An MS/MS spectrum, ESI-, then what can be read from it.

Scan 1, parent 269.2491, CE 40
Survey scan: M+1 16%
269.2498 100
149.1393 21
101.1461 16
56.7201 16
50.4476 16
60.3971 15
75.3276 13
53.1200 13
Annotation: Ion formula C17H33O2-; adduct and structure open. This scan alone may not settle the call. Retention time: 231 s.

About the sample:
Sample origin: Mus musculus
MS platform: Thermo Q Exactive HF hybrid Orbitrap
Sample: genotype: wild type; strain: C57 (wild-type control for Shank3b); material: anterior cingulate cortex; sample source: Anterior Cingulate Cortex; treatment: WT
Project: Metabolic analysis of Anterior Cingulate Cortex in two Autism Spectrum Disorder mouse models
